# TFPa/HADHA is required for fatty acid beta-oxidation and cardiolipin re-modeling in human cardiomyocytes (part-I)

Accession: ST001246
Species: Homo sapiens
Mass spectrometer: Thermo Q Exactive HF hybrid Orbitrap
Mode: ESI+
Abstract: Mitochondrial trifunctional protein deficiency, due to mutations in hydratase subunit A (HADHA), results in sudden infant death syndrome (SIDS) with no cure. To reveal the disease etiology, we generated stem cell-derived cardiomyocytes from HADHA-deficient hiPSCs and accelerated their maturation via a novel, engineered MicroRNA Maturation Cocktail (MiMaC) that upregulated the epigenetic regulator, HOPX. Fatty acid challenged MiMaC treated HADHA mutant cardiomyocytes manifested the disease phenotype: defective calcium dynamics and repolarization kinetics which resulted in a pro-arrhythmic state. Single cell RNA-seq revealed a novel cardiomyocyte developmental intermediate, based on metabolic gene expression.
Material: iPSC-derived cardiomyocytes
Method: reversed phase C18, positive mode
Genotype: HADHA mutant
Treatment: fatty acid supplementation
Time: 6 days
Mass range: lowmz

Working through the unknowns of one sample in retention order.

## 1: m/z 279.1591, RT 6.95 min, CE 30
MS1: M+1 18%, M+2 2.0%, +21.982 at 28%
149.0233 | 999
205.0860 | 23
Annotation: [M+H]+ of C16H22O4; a weak lead is Dibutyl phthalate, CCCCOC(=O)c1ccccc1C(=O)OCCCC or something close to it.
Peak assignments: m/z 149.0233 C8H5O3+
Ranked candidates for C16H22O4 [M+H]+: Dibutyl phthalate, CCCCOC(=O)c1ccccc1C(=O)OCCCC, p=0.44; Diisobutyl phthalate, CC(C)COC(=O)c1ccccc1C(=O)OCC(C)C, p=0.06; Octyl hydrogen phthalate, CCCCCCCCOC(=O)c1ccccc1C(=O)O, p=0.05; none of these, p=0.45

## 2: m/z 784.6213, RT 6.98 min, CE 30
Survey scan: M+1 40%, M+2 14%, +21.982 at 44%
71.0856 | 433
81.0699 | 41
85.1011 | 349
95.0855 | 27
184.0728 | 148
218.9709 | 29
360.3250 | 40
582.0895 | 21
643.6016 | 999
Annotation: Tentative composition C45H87NO7P+.
Peak assignments: m/z 71.0856 C5H11+; m/z 81.0699 C6H9+; m/z 85.1011 C6H13+; m/z 184.0728 C5H15NO4P+; m/z 360.3250 C24H42NO+; m/z 643.6016 C43H79O3+

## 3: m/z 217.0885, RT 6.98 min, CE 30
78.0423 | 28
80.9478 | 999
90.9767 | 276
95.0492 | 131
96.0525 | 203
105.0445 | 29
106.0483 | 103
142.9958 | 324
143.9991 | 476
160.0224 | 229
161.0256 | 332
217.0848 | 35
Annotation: Losses from the precursor: C4H8 to 161.0256. Small ions: 95.0492 C6H7O+. No formula scored well. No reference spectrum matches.

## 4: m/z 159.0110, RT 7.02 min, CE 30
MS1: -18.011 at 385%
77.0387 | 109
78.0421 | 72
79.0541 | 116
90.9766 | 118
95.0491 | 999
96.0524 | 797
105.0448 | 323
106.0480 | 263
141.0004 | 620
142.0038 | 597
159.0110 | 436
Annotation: Benzenesulfonic acid, O=S(=O)(O)c1ccccc1; C6H6O3S, [M+H]+. No standard was run.

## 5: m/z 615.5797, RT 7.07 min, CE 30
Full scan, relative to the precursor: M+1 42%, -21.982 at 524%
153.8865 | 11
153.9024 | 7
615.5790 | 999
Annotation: Composition C38H76N2NaO2+; not identified further. Another ion of the same compound would help confirm this.

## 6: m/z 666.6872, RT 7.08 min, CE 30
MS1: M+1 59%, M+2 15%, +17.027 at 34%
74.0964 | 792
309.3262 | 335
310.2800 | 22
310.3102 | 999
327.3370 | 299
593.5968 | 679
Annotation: Small ions: 74.0964 C4H12N+. Ranked ion formulas (unconfirmed): C42H88N3O2+ 0.50. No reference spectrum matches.

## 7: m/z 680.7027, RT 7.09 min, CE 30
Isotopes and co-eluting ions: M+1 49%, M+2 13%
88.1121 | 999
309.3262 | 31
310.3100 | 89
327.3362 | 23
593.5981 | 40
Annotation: Ranked ion formulas (unconfirmed): C43H90N3O2+ 0.78. If C43H90N3O2+: fragment formulas: 593.5981 C38H77N2O2+, 310.3100 C20H40NO+, 88.1121 C5H14N+. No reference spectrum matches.

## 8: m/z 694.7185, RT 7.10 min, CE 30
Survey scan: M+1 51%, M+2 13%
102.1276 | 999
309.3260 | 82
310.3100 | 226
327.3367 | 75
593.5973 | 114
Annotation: Ranked ion formulas (unconfirmed): C44H92N3O2+ 0.78. If C44H92N3O2+: main product ions: 593.5973 C38H77N2O2+, 327.3367 C20H43N2O+, 310.3100 C20H40NO+, 309.3260 C20H41N2+, 102.1276 C6H16N+. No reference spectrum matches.

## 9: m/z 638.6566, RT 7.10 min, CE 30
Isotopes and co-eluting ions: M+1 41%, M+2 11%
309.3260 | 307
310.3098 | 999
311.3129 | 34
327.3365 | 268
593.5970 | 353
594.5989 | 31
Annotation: Ranked ion formulas (unconfirmed): C40H84N3O2+ 0.16. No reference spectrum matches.

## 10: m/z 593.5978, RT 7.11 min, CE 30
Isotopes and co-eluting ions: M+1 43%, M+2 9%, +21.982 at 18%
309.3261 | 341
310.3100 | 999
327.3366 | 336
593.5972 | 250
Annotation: [M+H]+ of C38H76N2O2; probably CCCCCCCCCCCCCCCCCC(=O)NCCNC(=O)CCCCCCCCCCCCCCCCC or a near isomer. Class: Fatty Acyls.
Peak assignments: m/z 309.3261 C20H41N2+; m/z 310.3100 C20H40NO+; m/z 327.3366 C20H43N2O+; m/z 593.5972 precursor
Ranked candidates for C38H76N2O2 [M+H]+: CCCCCCCCCCCCCCCCCC(=O)NCCNC(=O)CCCCCCCCCCCCCCCCC, p=0.75; none of these, p=0.25

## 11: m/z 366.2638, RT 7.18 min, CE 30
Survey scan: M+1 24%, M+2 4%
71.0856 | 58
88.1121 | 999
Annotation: Tentative composition C21H36NO4+.
Peak assignments: m/z 71.0856 C5H11+; m/z 88.1121 C5H14N+

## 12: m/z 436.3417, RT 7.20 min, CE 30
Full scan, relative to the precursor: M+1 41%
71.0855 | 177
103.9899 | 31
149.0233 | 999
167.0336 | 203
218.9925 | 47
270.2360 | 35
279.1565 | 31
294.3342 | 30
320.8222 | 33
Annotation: Ion C26H46NO4+, likely [M+NH4]+ of C26H42O4; structure open.
Peak assignments: m/z 71.0855 C5H11+; m/z 149.0233 C8H5O3+; m/z 167.0336 C8H7O4+
Ranked candidates for C26H42O4 [M+NH4]+: Dinonyl phthalate, CCCCCCCCCOC(=O)c1ccccc1C(=O)OCCCCCCCCC, p=0.11; Octyl decyl phthalate, CCCCCCCCCCOC(=O)c1ccccc1C(=O)OCCCCCCCC, p=0.05; 1-O-heptyl 2-O-undecyl benzene-1,2-dicarboxylate, CCCCCCCCCCCOC(=O)c1ccccc1C(=O)OCCCCCCC, p=0.04; bis(2-ethylheptyl) benzene-1,2-dicarboxylate, CCCCCC(CC)COC(=O)c1ccccc1C(=O)OCC(CC)CCCCC, p=0.03; none of these, p=0.77

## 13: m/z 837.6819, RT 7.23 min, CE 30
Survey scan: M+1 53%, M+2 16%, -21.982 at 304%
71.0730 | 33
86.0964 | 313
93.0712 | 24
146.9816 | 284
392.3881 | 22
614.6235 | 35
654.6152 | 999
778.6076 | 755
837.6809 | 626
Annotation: Likely the lipid SM 42:1;O2 (C47H95N2O6P, [M+Na]+).
Peak assignments: m/z 86.0964 C5H12N+; m/z 146.9816 C2H5NaO4P+; m/z 654.6152 C42H81NNaO2+; m/z 778.6076 C44H86NNaO6P+ (loss of C3H9N); m/z 837.6809 precursor

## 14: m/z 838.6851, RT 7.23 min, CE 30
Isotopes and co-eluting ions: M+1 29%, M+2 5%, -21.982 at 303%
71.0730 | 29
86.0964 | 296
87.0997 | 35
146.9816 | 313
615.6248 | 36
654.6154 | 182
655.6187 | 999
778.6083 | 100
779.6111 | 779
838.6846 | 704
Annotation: Likely the lipid SM 42:1;O2 (C47H95N2O6P, [M+Na]+). What was isolated is the M+1 isotope of that ion.

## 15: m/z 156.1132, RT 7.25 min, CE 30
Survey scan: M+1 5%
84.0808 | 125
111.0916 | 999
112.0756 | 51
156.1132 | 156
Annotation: Ion C7H14N3O+, likely [M+H]+ of C7H13N3O; structure open. Class: Carboxylic acids and derivatives.
Peak assignments: m/z 84.0808 C5H10N+ (loss of C2H4N2O); m/z 111.0916 C6H11N2+ (loss of CH3NO); m/z 112.0756 C6H10NO+ (loss of CH4N2); m/z 156.1132 precursor

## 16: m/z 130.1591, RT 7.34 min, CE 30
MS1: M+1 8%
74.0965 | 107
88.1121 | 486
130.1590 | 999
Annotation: Composition C8H20N+; not identified further.
Peak assignments: m/z 74.0965 C4H12N+ (loss of C4H8); m/z 88.1121 C5H14N+ (loss of C3H6); m/z 130.1590 precursor

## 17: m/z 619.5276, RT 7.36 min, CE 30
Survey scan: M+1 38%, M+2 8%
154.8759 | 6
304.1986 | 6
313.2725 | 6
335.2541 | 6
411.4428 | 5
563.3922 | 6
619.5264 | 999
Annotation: Composition C37H72NaO5+; not identified further. This scan alone may not settle the call.

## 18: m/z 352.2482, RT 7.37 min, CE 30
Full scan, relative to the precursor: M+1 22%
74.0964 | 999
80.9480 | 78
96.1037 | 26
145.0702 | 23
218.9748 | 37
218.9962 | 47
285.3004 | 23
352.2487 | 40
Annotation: Tentative composition C20H34NO4+. This scan alone may not settle the call.
Peak assignments: m/z 74.0964 C4H12N+; m/z 352.2487 precursor

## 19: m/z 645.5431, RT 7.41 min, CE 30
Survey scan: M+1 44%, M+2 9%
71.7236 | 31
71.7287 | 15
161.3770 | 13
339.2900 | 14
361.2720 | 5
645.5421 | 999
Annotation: Tentative composition C39H74NaO5+.

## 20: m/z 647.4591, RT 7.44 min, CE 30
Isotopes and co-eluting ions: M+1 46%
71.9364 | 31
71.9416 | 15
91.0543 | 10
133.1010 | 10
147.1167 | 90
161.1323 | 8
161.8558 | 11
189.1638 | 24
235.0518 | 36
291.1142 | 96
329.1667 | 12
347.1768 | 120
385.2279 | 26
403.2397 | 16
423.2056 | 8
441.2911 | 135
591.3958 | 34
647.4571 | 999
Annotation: Tentatively Irgafos 168, CC(C)(C)c1ccc(OP(Oc2ccc(C(C)(C)C)cc2C(C)(C)C)Oc2ccc(C(C)(C)C)cc2C(C)(C)C)c(C(C)(C)C)c1 (C42H63O3P, [M+H]+).
Peak assignments: m/z 91.0543 C7H7+; m/z 133.1010 C10H13+; m/z 147.1167 C11H15+; m/z 161.1323 C12H17+; m/z 189.1638 C14H21+; m/z 235.0518 C12H12O3P+; m/z 291.1142 C16H20O3P+; m/z 347.1768 C20H28O3P+; m/z 403.2397 C24H36O3P+; m/z 591.3958 C38H56O3P+ (loss of C4H8); m/z 647.4571 precursor
Ranked candidates for C42H63O3P [M+H]+: Irgafos 168, CC(C)(C)c1ccc(OP(Oc2ccc(C(C)(C)C)cc2C(C)(C)C)Oc2ccc(C(C)(C)C)cc2C(C)(C)C)c(C(C)(C)C)c1, p=0.62; tris(3,5-ditert-butylphenyl) phosphite, CC(C)(C)c1cc(OP(Oc2cc(C(C)(C)C)cc(C(C)(C)C)c2)Oc2cc(C(C)(C)C)cc(C(C)(C)C)c2)cc(C(C)(C)C)c1, p=0.04; none of these, p=0.34

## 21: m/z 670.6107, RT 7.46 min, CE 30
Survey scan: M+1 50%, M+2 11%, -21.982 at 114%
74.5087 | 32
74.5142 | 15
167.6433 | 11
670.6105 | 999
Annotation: Composition C42H81NNaO3+; not identified further. Another ion of the same compound would help confirm this.

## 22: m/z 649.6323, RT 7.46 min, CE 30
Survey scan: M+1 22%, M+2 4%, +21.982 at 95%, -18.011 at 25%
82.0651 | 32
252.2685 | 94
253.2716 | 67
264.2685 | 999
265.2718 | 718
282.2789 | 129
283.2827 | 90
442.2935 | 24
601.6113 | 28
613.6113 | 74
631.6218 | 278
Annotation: Tentatively the lipid Cer 42:2;O2 (C42H81NO3, [M+H]+). What was isolated is the M+1 isotope of that ion.

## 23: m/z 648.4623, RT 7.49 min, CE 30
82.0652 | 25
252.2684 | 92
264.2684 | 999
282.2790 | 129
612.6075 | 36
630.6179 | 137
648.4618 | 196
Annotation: Composition C42H64O3P+; not identified further. What was isolated is the M+1 isotope of that ion. The spectrum may be mixed.

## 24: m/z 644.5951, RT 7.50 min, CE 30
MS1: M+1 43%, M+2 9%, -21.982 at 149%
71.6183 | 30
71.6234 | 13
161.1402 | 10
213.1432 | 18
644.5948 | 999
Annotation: Composition C40H79NNaO3+; not identified further. Another ion of the same compound would help confirm this.

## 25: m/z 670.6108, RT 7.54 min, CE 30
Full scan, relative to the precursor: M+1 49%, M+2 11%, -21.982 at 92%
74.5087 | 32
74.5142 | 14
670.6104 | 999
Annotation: Composition C42H81NNaO3+; not identified further. Another ion of the same compound would help confirm this.
